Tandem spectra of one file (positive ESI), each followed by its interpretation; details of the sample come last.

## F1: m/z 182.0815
strong (>30%): 91.054 [C7H7+ benzyl/tropylium] 119.049 [C8H7O+ (CH5NO2 lost)] 136.076 [C8H10NO+ tyrosine immonium]
medium (5-30%): 92.055 95.050 [C6H7O+ (*c1ccc(O)cc1)] 100.932 107.049 [C7H7O+ hydroxybenzyl] 118.065 [C8H8N+ (CH2O2 + H2O lost)] 118.941 123.044 123.081 137.046 146.035 163.062
Which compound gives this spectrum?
Likely Tyrosine, NC(Cc1ccc(O)cc1)C(=O)O (C9H11NO3, [M+H]+). (p = 0.86). RT 0.3 min.
Candidates for C9H11NO3 [M+H]+, with the chance of each: 0.86 Tyrosine, NC(Cc1ccc(O)cc1)C(=O)O | 0.14 none of these

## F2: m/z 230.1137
strong (>30%): 70.065 [C4H8N+ (C5H8N2O4 lost)] 139.085 [C7H11N2O+ (C2H5NO3 lost)] 184.107 [C8H14N3O2+ (CH2O2 lost)] 230.114 [C9H16N3O4+ (precursor)]
medium (5-30%): 84.080 [C5H10N+ (C4H6N2O4 lost)] 95.061 [C5H7N2+ (C4H9NO4 lost)] 96.083 113.072 [C5H9N2O+ (C4H7NO3 lost)] 138.101 [C7H12N3+ (C2H4O4 lost)] 141.066 [C6H9N2O2+ (C3H7NO2 lost)] 142.086 [C7H12NO2+ (C2H4N2O2 lost)] 159.075 [C6H11N2O3+ (C3H5NO lost)] 166.054 212.104 [C9H14N3O3+ (H2O lost)]
Which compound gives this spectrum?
Ion formula probably C9H16N3O4+. (p = 0.57). RT 0.4 min.

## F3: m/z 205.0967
strong (>30%): 118.065 [C8H8N+ (*c1c[nH]c2ccccc12)] 143.073 144.080 [C10H10N+ (CH3NO2 lost)] 146.060 [C9H8NO+ (C2H5NO lost)]
medium (5-30%): 91.054 [C7H7+ (C4H6N2O2 lost)] 115.053 [C9H7+ (C2H6N2O2 lost)] 117.057 130.065 [C9H8N+ indolylmethyl (quinolinium)] 132.080 [C9H10N+ (*Cc1c[nH]c2ccccc12)] 142.066 [C10H8N+ (CH5NO2 lost)] 147.063 159.090 [C10H11N2+ tryptophan immonium] 170.061 [C11H8NO+ (H2O + NH3 lost)] 188.070 [C11H10NO2+ (NH3 lost)]
What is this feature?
Likely Tryptophan, NC(Cc1c[nH]c2ccccc12)C(=O)O (C11H12N2O2, [M+H]+). (p = 0.72). RT 0.9 min.
Candidates for C11H12N2O2 [M+H]+, with the chance of each: 0.72 Tryptophan, NC(Cc1c[nH]c2ccccc12)C(=O)O | 0.28 none of these

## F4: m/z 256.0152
strong (>30%): 256.015 [C9H8Cl2N5+ (precursor)]
medium (5-30%): 158.976 165.021 [C8H6ClN2+ (CH2ClN3 lost)] 166.029 171.971 [C7H4Cl2N+ (C2H4N4 lost)] 186.982 [C7H5Cl2N2+ (C2H3N3 lost)] 210.983 212.980
weak (<5%): 151.017 156.960 160.973 183.971 188.980 220.039 [C9H7ClN5+ (HCl lost)]
Best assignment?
C9H7Cl2N5, seen as [M+H]+; assigned to lamotrigine, Nc1nnc(-c2cccc(Cl)c2Cl)c(N)n1. (p = 0.98). RT 3.4 min.
Candidates for C9H7Cl2N5 [M+H]+, with the chance of each: 0.98 lamotrigine, Nc1nnc(-c2cccc(Cl)c2Cl)c(N)n1 | 0.02 none of these

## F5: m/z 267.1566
strong (>30%): 267.156 [C13H24NaO4+ (precursor)]
medium (5-30%): 249.145 [C13H22NaO3+ (H2O lost)]
weak (<5%): 105.070 [C8H9+ (C5H15NaO4 lost)] 123.081 135.080 [C9H11O+ (C4H13NaO3 lost)] 139.075 [C8H11O2+ (C5H13NaO2 lost)] 171.080 179.102 [C9H16NaO2+ (C4H8O2 lost)] 203.066 209.076 211.096 250.148 265.104 265.140
Identity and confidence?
[M+Na]+ of C13H24O4; a weak lead is Brassylic acid, O=C(O)CCCCCCCCCCCC(=O)O or something close to it. (p = 0.50). RT 3.8 min.
Candidates for C13H24O4 [M+Na]+, with the chance of each: 0.38 Brassylic acid, O=C(O)CCCCCCCCCCCC(=O)O | 0.03 7-Megastigmene-3,5,6,9-tetraol, CC(O)C=CC1(O)C(C)(C)CC(O)CC1(C)O | 0.59 none of these

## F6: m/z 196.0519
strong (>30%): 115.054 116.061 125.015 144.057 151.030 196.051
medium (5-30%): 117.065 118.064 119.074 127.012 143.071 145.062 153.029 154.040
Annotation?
Reads as calcium adduct ion (CaC7H12N2O2+). (p = 0.55). RT 4.1 min.

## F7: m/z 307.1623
strong (>30%): 108.043 [C6H6NO+ (C10H17NO3 lost)] 122.060 [C7H8NO+ (C9H15NO3 lost)] 138.091 [C8H12NO+ (C8H11NO3 lost)] 164.070 [C9H10NO2+ (C7H13NO2 lost)] 180.100 [C10H14NO2+ (C6H9NO2 lost)] 289.151 [C16H21N2O3+ (H2O lost)]
medium (5-30%): 123.079 136.075 [C8H10NO+ (C8H13NO3 lost)] 150.054 [C8H8NO2+ (C8H15NO2 lost)] 174.090 [C11H12NO+ (C5H11NO3 lost)] 202.121 [C13H16NO+ (C3H7NO3 lost)] 244.131 [C15H18NO2+ (CH5NO2 lost)] 272.127 [C16H18NO3+ (H2O + NH3 lost)] 305.152
What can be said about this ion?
Ion formula probably C16H23N2O4+. This scan alone may not settle the call. (p = 0.77). RT 4.3 min.

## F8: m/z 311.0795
strong (>30%): 108.044 [C6H6NO+] 156.011 [C6H6NO2S+ (*S(=O)(=O)c1ccc(N)cc1)] 156.076 [C6H10N3O2+ (*Nc1cc(OC)nc(OC)n1)]
medium (5-30%): 92.049 [C6H6N+ (*c1ccc(N)cc1)] 154.060 [C6H8N3O2+ (*Nc1cc(OC)nc(OC)n1)] 155.068 157.079 173.058 218.022 [C6H8N3O4S+ (*S(=O)(=O)Nc1cc(OC)nc(OC)n1)] 245.102 [C12H13N4O2+ (H2O2S lost)] 311.079 [C12H15N4O4S+ (precursor)]
weak (<5%): 127.049 [C5H7N2O2+ (C7H8N2O2S lost)] 141.053 230.079
Identity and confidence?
Likely Sulfadimethoxine, COc1cc(NS(=O)(=O)c2ccc(N)cc2)nc(OC)n1 (C12H14N4O4S, [M+H]+). (p = 0.79). RT 4.3 min.
Candidates for C12H14N4O4S [M+H]+, with the chance of each: 0.79 Sulfadimethoxine, COc1cc(NS(=O)(=O)c2ccc(N)cc2)nc(OC)n1 | 0.09 sulphamoprine, COc1cc(OC)nc(NS(=O)(=O)c2ccc(N)cc2)n1 | 0.05 Sulfadoxine, COc1ncnc(NS(=O)(=O)c2ccc(N)cc2)c1OC | 0.07 none of these

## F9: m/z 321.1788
strong (>30%): 108.081 [C7H10N+] 126.091 [C7H12NO+ (C10H13NO3 lost)] 136.075 [C8H10NO+ (C9H15NO3 lost)] 150.090 [C9H12NO+ (C8H13NO3 lost)] 168.101 [C9H14NO2+ (C8H11NO2 lost)] 178.085 [C10H12NO2+ (C7H13NO2 lost)]
medium (5-30%): 83.085 [C6H11+] 137.080 148.074 [C9H10NO+ (C8H15NO3 lost)] 151.096 157.016 196.096 [C10H14NO3+ (C7H11NO lost)] 233.163 [C14H21N2O+ (C3H4O3 lost)] 319.181
Identity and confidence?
Ion C17H25N2O4+, likely [M+H]+ of C17H24N2O4; structure open. (p = 0.87). RT 4.5 min.

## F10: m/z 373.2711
strong (>30%): 159.114 199.146 [C15H19+ (C9H18O3 lost)] 213.162 [C16H21+ (C8H16O3 lost)] 355.263 [C24H35O2+ (H2O lost)]
medium (5-30%): 105.069 [C8H9+] 107.083 [C8H11+] 119.084 [C9H11+] 121.100 [C9H13+] 126.093 133.099 135.117 [C10H15+] 139.007 145.098 173.130 [C13H17+]
Best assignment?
Ion formula probably C24H37O3+. Class: Steroids and steroid derivatives. (p = 0.88). RT 4.6 min.

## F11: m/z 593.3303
strong (>30%): 343.163 344.170 345.178 468.246 593.328 [C33H45N4O6+ (precursor)]
medium (5-30%): 466.229 [C26H32N3O5+ (C7H13NO lost)] 467.240 [C28H35O6+ (C5H10N4 lost)] 469.251 470.258 [C26H36N3O5+ (C7H9NO lost)] 591.312
weak (<5%): 166.086 223.093 346.182 471.260
Annotation?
Ion C33H45N4O6+, likely [M+H]+ of C33H44N4O6; structure open. (p = 0.86). RT 4.6 min.
Candidates for C33H44N4O6 [M+H]+, with the chance of each: 0.12 CCC1=C(C)C(=O)NC1CC1=NC(=Cc2[nH]c(CC3NC(=O)C(CC)C3C)c(C)c2CCC(=O)O)C(CCC(=O)O)=C1C (in silico) | 0.04 CCC=C(C)C(Cc1[nH]c(C=C2N=C(CC3NC(=O)C(C)=C3CC)C(C)=C2CCC(=O)O)c(CCC(=O)O)c1C)NC=O | 0.84 none of these

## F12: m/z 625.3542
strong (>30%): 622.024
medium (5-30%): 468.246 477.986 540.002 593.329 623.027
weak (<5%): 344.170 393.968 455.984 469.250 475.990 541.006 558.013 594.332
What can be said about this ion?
Composition C34H49N4O7+; not identified further. This scan alone may not settle the call. Some main peaks are unassigned, so the spectrum may be mixed. RT 4.6 min.

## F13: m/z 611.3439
strong (>30%): 150.091 [C9H12NO+] 168.102 [C9H14NO2+] 180.102 [C10H14NO2+] 275.175 [C16H23N2O2+] 293.186
medium (5-30%): 108.081 [C7H10N+] 169.105 276.178 294.188
weak (<5%): 126.091 [C7H12NO+] 166.087 181.104 233.166 [C14H21N2O+] 611.345 [C33H47N4O7+ (precursor)]
Identity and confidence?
Ion formula probably C33H47N4O7+. Class: Tetrapyrroles and derivatives. (p = 0.85). RT 5.3 min.

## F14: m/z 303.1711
strong (>30%): 243.150 [C15H19N2O+ (C2H4O2 lost)]
medium (5-30%): 124.075 [C7H10NO+ (C10H13NO2 lost)] 148.076 [C9H10NO+ (C8H13NO2 lost)] 166.086 [C9H12NO2+ (C8H11NO lost)] 214.109 215.118 [C13H15N2O+ (C4H8O2 lost)] 215.156 226.123 [C15H16NO+ (C2H7NO2 lost)] 227.120 228.126 229.133 [C14H17N2O+ (C3H6O2 lost)] 230.142 244.153 303.171 [C17H23N2O3+ (precursor)]
What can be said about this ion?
Ion C17H23N2O3+, likely [M+H]+ of C17H22N2O3; structure open. This scan alone may not settle the call. (p = 0.73). RT 5.3 min.
Candidates for C17H22N2O3 [M+H]+, with the chance of each: 0.15 CCC1=C(C)C(=O)NC1=Cc1[nH]c(C)c(CCC(=O)O)c1C | 0.03 CCC1=C(CC)C(=Cc2[nH]cc(CCC(=O)O)c2C)NC1=O | 0.82 none of these

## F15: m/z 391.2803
strong (>30%): 145.099 [C11H13+] 147.115 [C11H15+] 159.115 [C12H15+] 161.131 [C12H17+] 199.147 [C15H19+ (C9H20O4 lost)] 201.162 [C15H21+ (C9H18O4 lost)] 215.178 [C16H23+ (C8H16O4 lost)] 309.255 [C23H33+ (CH6O4 lost)] 327.265 [C23H35O+ (CH2O2 + H2O lost)] 337.249 [C24H33O+ (3 H2O lost)] 355.260 [C24H35O2+ (2 H2O lost)]
medium (5-30%): 133.100 [C10H13+] 149.130 [C11H17+] 213.162 [C16H21+ (C8H18O4 lost)]
What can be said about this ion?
Ion C24H39O4+, likely [M+H]+ of C24H38O4; structure open. (p = 0.84). RT 5.9 min.
Candidates for C24H38O4 [M+H]+, with the chance of each: 0.30 3alpha,12beta-Dihydroxy-5beta-chol-9(11)-en-24-oic Acid, CC(CCC(=O)O)C1CCC2C3CCC4CC(O)CCC4(C)C3=CC(O)C12C | 0.08 7beta-Hydroxy-12-oxo-5beta-cholan-24-oic Acid, CC(CCC(=O)O)C1CCC2C3C(O)CC4CCCCC4(C)C3CC(=O)C12C | 0.05 3a,7k-chenodeoxy-cholic-acid, CC(CCC(=O)O)C1CCC2C3C(=O)CC4CC(O)CCC4(C)C3CCC12C | 0.04 CC(CC(O)C(=O)O)C1CCC2C3CCC4CCCCC4(C)C3CC(=O)C12C | 0.53 none of these

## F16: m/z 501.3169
strong (>30%): 501.317 [C30H45O6+ (precursor)]
medium (5-30%): 123.041 123.081 173.133 [C13H17+] 175.147 [C13H19+] 181.082 197.076 229.124 [C15H17O2+] 237.106 247.131 [C15H19O3+] 265.141 [C15H21O4+] 437.299 [C29H41O3+ (CH2O2 + H2O lost)] 455.315 [C29H43O4+ (CH2O2 lost)] 456.317
Which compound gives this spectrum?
Ion C30H45O6+, likely [M+H]+ of C30H44O6; structure open. This scan alone may not settle the call. (p = 0.92). RT 6.1 min.

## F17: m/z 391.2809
strong (>30%): 145.100 [C11H13+] 309.255 [C23H33+ (CH6O4 lost)] 355.260 [C24H35O2+ (2 H2O lost)]
medium (5-30%): 147.115 [C11H15+] 149.131 [C11H17+] 159.115 [C12H15+] 161.131 [C12H17+] 199.146 [C15H19+ (C9H20O4 lost)] 201.162 [C15H21+ (C9H18O4 lost)] 213.162 [C16H21+ (C8H18O4 lost)] 215.177 [C16H23+ (C8H16O4 lost)] 227.177 [C17H23+ (C7H16O4 lost)] 310.259 337.250 [C24H33O+ (3 H2O lost)]
Best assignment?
Ion C24H39O4+, likely [M+H]+ of C24H38O4; structure open. This scan alone may not settle the call. (p = 0.86). RT 6.1 min.
Candidates for C24H38O4 [M+H]+, with the chance of each: 0.30 Apocholic acid, CC(CCC(=O)O)C1CCC2=C3CCC4CC(O)CCC4(C)C3CC(O)C21C | 0.07 CC(CCC(=O)O)C1CCC2C3CCC4CCCCC4(C)C3C(=O)C(O)C12C | 0.05 3beta-Hydroxy-11-oxo-5beta-cholan-24-oic Acid, CC(CCC(=O)O)C1CCC2C3CCC4CC(O)CCC4(C)C3C(=O)CC12C | 0.04 3a,7k-chenodeoxy-cholic-acid, CC(CCC(=O)O)C1CCC2C3C(=O)CC4CC(O)CCC4(C)C3CCC12C | 0.54 none of these

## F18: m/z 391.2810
strong (>30%): 145.100 [C11H13+] 309.255 [C23H33+ (CH6O4 lost)] 355.260 [C24H35O2+ (2 H2O lost)]
medium (5-30%): 107.085 [C8H11+] 147.115 [C11H15+] 149.131 [C11H17+] 159.115 [C12H15+] 199.147 [C15H19+ (C9H20O4 lost)] 201.162 [C15H21+ (C9H18O4 lost)] 213.162 [C16H21+ (C8H18O4 lost)] 215.177 [C16H23+ (C8H16O4 lost)] 227.177 [C17H23+ (C7H16O4 lost)] 310.258 337.249 [C24H33O+ (3 H2O lost)]
Best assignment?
Ion C24H39O4+, likely [M+H]+ of C24H38O4; structure open. This scan alone may not settle the call. (p = 0.83). RT 6.1 min.
Candidates for C24H38O4 [M+H]+, with the chance of each: 0.30 Apocholic acid, CC(CCC(=O)O)C1CCC2=C3CCC4CC(O)CCC4(C)C3CC(O)C21C | 0.06 CC(CCC(=O)O)C1CCC2C3CCC4CCCCC4(C)C3C(=O)C(O)C12C | 0.05 3beta-Hydroxy-11-oxo-5beta-cholan-24-oic Acid, CC(CCC(=O)O)C1CCC2C3CCC4CC(O)CCC4(C)C3C(=O)CC12C | 0.03 3a,7k-chenodeoxy-cholic-acid, CC(CCC(=O)O)C1CCC2C3C(=O)CC4CC(O)CCC4(C)C3CCC12C | 0.56 none of these

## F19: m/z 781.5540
strong (>30%): 309.256 [C23H33+] 355.260 [C24H35O2+] 373.271 [C24H37O3+] 391.281 [C24H39O4+]
medium (5-30%): 123.041 181.081 197.079 310.260 337.249 [C24H33O+] 356.264 371.251 374.273 392.282 779.384
Best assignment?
Ion formula probably C48H77O8+. This scan alone may not settle the call. (p = 0.79). RT 6.2 min.

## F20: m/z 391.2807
strong (>30%): 145.100 [C11H13+] 147.116 [C11H15+] 199.146 [C15H19+ (C9H20O4 lost)] 213.162 [C16H21+ (C8H18O4 lost)] 309.255 [C23H33+ (CH6O4 lost)] 325.250 [C23H33O+ (CH6O3 lost)] 355.260 [C24H35O2+ (2 H2O lost)]
medium (5-30%): 133.100 [C10H13+] 149.131 [C11H17+] 159.115 [C12H15+] 161.131 [C12H17+] 201.162 [C15H21+ (C9H18O4 lost)] 307.241 [C23H31+ (CH8O4 lost)] 353.245
What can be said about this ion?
Tentatively 12-Ketolithocholic acid, CC(CCC(=O)O)C1CCC2C3CCC4CC(O)CCC4(C)C3CC(=O)C12C (C24H38O4, [M+H]+). Class: Steroids and steroid derivatives. (p = 0.52). RT 6.2 min.
Candidates for C24H38O4 [M+H]+, with the chance of each: 0.52 12-Ketolithocholic acid, CC(CCC(=O)O)C1CCC2C3CCC4CC(O)CCC4(C)C3CC(=O)C12C | 0.04 7beta-Hydroxy-12-oxo-5beta-cholan-24-oic Acid, CC(CCC(=O)O)C1CCC2C3C(O)CC4CCCCC4(C)C3CC(=O)C12C | 0.44 none of these

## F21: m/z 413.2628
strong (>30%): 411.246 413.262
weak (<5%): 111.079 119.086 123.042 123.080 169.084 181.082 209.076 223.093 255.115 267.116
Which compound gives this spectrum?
Ion formula probably C24H38NaO4+. This scan alone may not settle the call. Some main peaks are unassigned, so the spectrum may be mixed. RT 6.2 min.

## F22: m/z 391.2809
strong (>30%): 145.100 [C11H13+] 147.116 [C11H15+] 199.146 [C15H19+ (C9H20O4 lost)] 213.163 [C16H21+ (C8H18O4 lost)] 309.255 [C23H33+ (CH6O4 lost)] 325.250 [C23H33O+ (CH6O3 lost)] 355.260 [C24H35O2+ (2 H2O lost)]
medium (5-30%): 119.085 [C9H11+] 149.131 [C11H17+] 159.115 [C12H15+] 201.162 [C15H21+ (C9H18O4 lost)] 215.178 [C16H23+ (C8H16O4 lost)] 307.239 [C23H31+ (CH8O4 lost)] 310.257
What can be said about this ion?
Ion C24H39O4+, likely [M+H]+ of C24H38O4; structure open. Class: Steroids and steroid derivatives. This scan alone may not settle the call. (p = 0.80). RT 6.2 min.
Candidates for C24H38O4 [M+H]+, with the chance of each: 0.30 Apocholic acid, CC(CCC(=O)O)C1CCC2=C3CCC4CC(O)CCC4(C)C3CC(O)C21C | 0.06 CC(CCC(=O)O)C1CCC2C3CCC4CCCCC4(C)C3C(=O)C(O)C12C | 0.05 3beta-Hydroxy-11-oxo-5beta-cholan-24-oic Acid, CC(CCC(=O)O)C1CCC2C3CCC4CC(O)CCC4(C)C3C(=O)CC12C | 0.03 3a,7k-chenodeoxy-cholic-acid, CC(CCC(=O)O)C1CCC2C3C(=O)CC4CC(O)CCC4(C)C3CCC12C | 0.56 none of these

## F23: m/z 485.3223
strong (>30%): 119.085 [C9H11+] 121.099 [C9H13+] 175.146 [C13H19+] 189.162 [C14H21+] 235.167 [C15H23O2+] 317.209 [C20H29O3+ (C10H16O2 lost)] 485.323 [C30H45O5+ (precursor)]
medium (5-30%): 133.100 [C10H13+] 173.132 [C13H17+] 209.076 215.140 [C15H19O+] 233.152 [C15H21O2+] 405.313 [C29H41O+ (CH4O4 lost)] 441.333 [C29H45O3+ (CO2 lost)]
What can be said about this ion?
Ion C30H45O5+, likely [M+H]+ of C30H44O5; structure open. Class: Prenol lipids. (p = 0.73). RT 6.4 min.
Candidates for C30H44O5 [M+H]+, with the chance of each: 0.08 CC1(C(=O)O)CCC2(C)CCC3(C)C(=CC(=O)C4C5(C)CCC(=O)OC(C)(C)C5CCC43C)C2C1 | 0.07 CC1(C(=O)O)CCC2(C)CCC3(C)C(=CC(=O)C4C5(C)C(O)C6OC6C(C)(C)C5CCC43C)C2C1 | 0.04 CC1(C(=O)O)CCC2(C)CCC3(C)C(=CC(=O)C4C5(C)CCC(=O)C(C)(CO)C5CCC43C)C2C1 (in silico) | 0.03 CC1(C(=O)O)CCC2(C)CCC3(C)C(=CC(=O)C4C5(C)CCCC(C)(C(=O)O)C5CCC43C)C2C1 | 0.78 none of these

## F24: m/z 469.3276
strong (>30%): 451.316 [C30H43O3+ (H2O lost)] 469.328 [C30H45O4+ (precursor)]
medium (5-30%): 119.085 [C9H11+] 121.100 [C9H13+] 123.040 135.116 [C10H15+] 175.147 [C13H19+] 187.147 [C14H19+] 189.163 [C14H21+] 209.076 405.313 [C29H41O+ (CH2O2 + H2O lost)] 433.306 [C30H41O2+ (2 H2O lost)] 439.317 [C29H43O3+ (CH2O lost)] 452.318
What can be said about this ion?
[M+H]+ of C30H44O4; a weak lead is 3-oxoglycyrrhetinic acid, CC1(C(=O)O)CCC2(C)CCC3(C)C(=CC(=O)C4C5(C)CCC(=O)C(C)(C)C5CCC43C)C2C1 or something close to it. (p = 0.63). RT 6.4 min.
Candidates for C30H44O4 [M+H]+, with the chance of each: 0.21 3-oxoglycyrrhetinic acid, CC1(C(=O)O)CCC2(C)CCC3(C)C(=CC(=O)C4C5(C)CCC(=O)C(C)(C)C5CCC43C)C2C1 | 0.79 none of these

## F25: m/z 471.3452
strong (>30%): 471.345 [C30H47O4+ (precursor)]
medium (5-30%): 135.116 [C10H15+] 149.096 [C10H13O+] 175.147 [C13H19+] 189.163 [C14H21+] 217.158 [C15H21O+] 235.169 [C15H23O2+] 317.210 [C20H29O3+ (C10H18O lost)] 425.341 [C29H45O2+ (CH2O2 lost)]
weak (<5%): 177.163 [C13H21+] 263.164 [C16H23O3+] 271.205 [C19H27O+] 318.214 407.329 [C29H43O+ (CH2O2 + H2O lost)]
What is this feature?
Likely enoxolone, CC1(C(=O)O)CCC2(C)CCC3(C)C(=CC(=O)C4C5(C)CCC(O)C(C)(C)C5CCC43C)C2C1 (C30H46O4, [M+H]+). (p = 0.86). RT 7.3 min.
Candidates for C30H46O4 [M+H]+, with the chance of each: 0.86 enoxolone, CC1(C(=O)O)CCC2(C)CCC3(C)C(=CC(=O)C4C5(C)CCC(O)C(C)(C)C5CCC43C)C2C1 | 0.14 none of these

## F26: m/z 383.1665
strong (>30%): 95.084 [C7H11+] 105.071 [C8H9+] 121.063 [C8H9O+] 123.041 123.079 123.117 [C9H15+] 137.060 139.072 177.086 181.084 183.064 [C9H11O4+] 193.082 209.077 235.131 [C14H19O3+ (C5H8O5 lost)]
Identity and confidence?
Ion formula probably C19H27O8+. This scan alone may not settle the call. (p = 0.74). RT 7.3 min.

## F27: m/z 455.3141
strong (>30%): 455.314 [C29H43O4+ (precursor)]
medium (5-30%): 121.100 [C9H13+] 135.115 [C10H15+] 149.095 [C10H13O+] 163.111 [C11H15O+] 175.147 [C13H19+] 189.163 [C14H21+] 191.142 [C13H19O+] 209.077 217.158 [C15H21O+] 219.137 [C14H19O2+] 271.204 [C19H27O+ (C10H16O3 lost)] 409.310 [C28H41O2+ (CH2O2 lost)] 410.313
Best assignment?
Ion C29H43O4+, likely [M+H]+ of C29H42O4; structure open. (p = 0.83). RT 7.3 min.

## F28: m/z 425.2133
strong (>30%): 109.102 [C8H13+] 111.080 [C7H11O+] 123.042 123.080 137.056 137.096 [C9H13O+] 139.074 [C8H11O2+] 165.087 [C8H14NaO2+] 179.068 181.082 209.078 237.109 255.119 423.198
Which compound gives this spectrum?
Ion formula probably C20H34NaO8+. This scan alone may not settle the call. (p = 0.73). RT 7.5 min.

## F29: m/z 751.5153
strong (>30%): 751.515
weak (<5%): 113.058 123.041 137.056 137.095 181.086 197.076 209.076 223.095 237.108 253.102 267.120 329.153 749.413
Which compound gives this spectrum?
Ion formula probably C37H76NaO13+. Another ion of the same compound would help confirm this. (p = 0.55). RT 7.6 min.

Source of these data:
Sample origin: Homo sapiens
MS platform: maXis
Extract: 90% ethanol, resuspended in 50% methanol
Material: feces (swab extract)
Method: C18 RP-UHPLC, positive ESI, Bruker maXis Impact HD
Dataset: feeding study
